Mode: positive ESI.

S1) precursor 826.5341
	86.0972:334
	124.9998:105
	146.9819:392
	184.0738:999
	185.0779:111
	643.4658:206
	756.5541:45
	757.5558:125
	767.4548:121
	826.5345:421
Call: Tentative composition C46H78NNaO8P+. Eluted at 5.5 min.
Assigned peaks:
- m/z 86.0972 C5H12N+
- m/z 146.9819 C2H5NaO4P+
- m/z 757.5558 C46H78O6P+ loss of NNaO2
- m/z 826.5345 C46H78NNaO8P+ precursor

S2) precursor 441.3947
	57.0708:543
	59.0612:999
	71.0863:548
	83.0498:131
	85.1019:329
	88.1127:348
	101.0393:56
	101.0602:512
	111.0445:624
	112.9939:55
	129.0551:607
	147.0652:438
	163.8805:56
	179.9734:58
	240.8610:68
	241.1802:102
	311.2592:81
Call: Likely formula C27H52O4 ([M+H]+, ion C27H53O4+). Eluted at 5.3 min.
Possible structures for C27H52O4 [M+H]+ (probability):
- 14% CCCCCCCCCCCCCOC(=O)CCCCC(=O)OCCCCCCCC (in silico)
- 86% other
Assigned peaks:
- m/z 57.0708 C4H9+
- m/z 71.0863 C5H11+
- m/z 83.0498 C5H7O+
- m/z 85.1019 C6H13+
- m/z 101.0393 C8H5+
- m/z 101.0602 C5H9O2+
- m/z 111.0445 C6H7O2+
- m/z 129.0551 C6H9O3+
- m/z 147.0652 C6H11O4+
- m/z 241.1802 C14H25O3+
- m/z 311.2592 C19H35O3+

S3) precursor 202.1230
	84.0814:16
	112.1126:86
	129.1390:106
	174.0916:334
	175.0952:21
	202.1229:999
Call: Likely formula C13H15NO ([M+H]+, ion C13H16NO+). Eluted at 5.4 min.
Possible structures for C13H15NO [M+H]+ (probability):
- 42% 6-ethoxy-2,4-dimethylquinoline, CCOc1ccc2nc(C)cc(C)c2c1
- 3% 6-ethoxy-2,3-dimethylquinoline, CCOc1ccc2nc(C)c(C)cc2c1
- 55% other
Assigned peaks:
- m/z 84.0814 C5H10N+
- m/z 174.0916 C11H12NO+ loss of C2H4
- m/z 202.1229 C13H16NO+ precursor

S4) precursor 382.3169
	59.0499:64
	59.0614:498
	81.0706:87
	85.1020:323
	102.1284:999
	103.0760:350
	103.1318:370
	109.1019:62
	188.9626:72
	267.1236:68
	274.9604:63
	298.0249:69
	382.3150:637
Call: By mass alone: 109.1019 C8H13+, 103.0760 C5H11O2+, 102.1284 C6H16N+, 85.1020 C6H13+, 81.0706 C6H9+, 59.0614 C2H7N2+, 59.0499 C3H7O+. Eluted at 5.5 min.

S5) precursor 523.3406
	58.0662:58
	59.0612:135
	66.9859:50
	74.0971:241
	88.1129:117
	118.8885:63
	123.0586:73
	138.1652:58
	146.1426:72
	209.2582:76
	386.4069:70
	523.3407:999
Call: Tentative composition C28H52KO6+. Another ion of the same compound would help confirm this. Eluted at 5.3 min.

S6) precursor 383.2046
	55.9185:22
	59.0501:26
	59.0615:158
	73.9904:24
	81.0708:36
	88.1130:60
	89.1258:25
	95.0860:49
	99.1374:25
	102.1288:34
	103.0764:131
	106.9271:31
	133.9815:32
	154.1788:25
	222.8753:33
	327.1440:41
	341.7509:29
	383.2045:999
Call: Tentative composition C18H32NaO7+. This spectrum alone may not be enough to confirm it. Eluted at 5.7 min.

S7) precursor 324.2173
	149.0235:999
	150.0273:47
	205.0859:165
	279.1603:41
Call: [M+NH4]+ of C18H26O4; a weak lead is 2-O-(3-methylbutyl) 1-O-pentyl benzene-1,2-dicarboxylate, CCCCCOC(=O)c1ccccc1C(=O)OCCC(C)C or something close to it. Eluted at 5.6 min.
Assigned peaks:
- m/z 149.0235 C8H5O3+
- m/z 279.1603 C16H23O4+ loss of C2H7N

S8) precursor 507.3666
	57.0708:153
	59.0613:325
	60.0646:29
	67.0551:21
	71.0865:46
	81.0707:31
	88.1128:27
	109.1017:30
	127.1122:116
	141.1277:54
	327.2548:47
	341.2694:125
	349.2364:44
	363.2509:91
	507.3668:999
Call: Ion formula C28H52NaO6+; adduct and structure open. Eluted at 5.3 min.
Assigned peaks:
- m/z 57.0708 C4H9+
- m/z 67.0551 C5H7+
- m/z 71.0865 C5H11+
- m/z 81.0707 C6H9+
- m/z 109.1017 C8H13+
- m/z 127.1122 C8H15O+
- m/z 141.1277 C9H17O+
- m/z 327.2548 C19H35O4+
- m/z 349.2364 C19H34NaO4+
- m/z 363.2509 C20H36NaO4+
- m/z 507.3668 C28H52NaO6+ precursor

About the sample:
Source: Homo sapiens
Material: plasma
Extract: chloroform/methanol (2:1)
Dataset: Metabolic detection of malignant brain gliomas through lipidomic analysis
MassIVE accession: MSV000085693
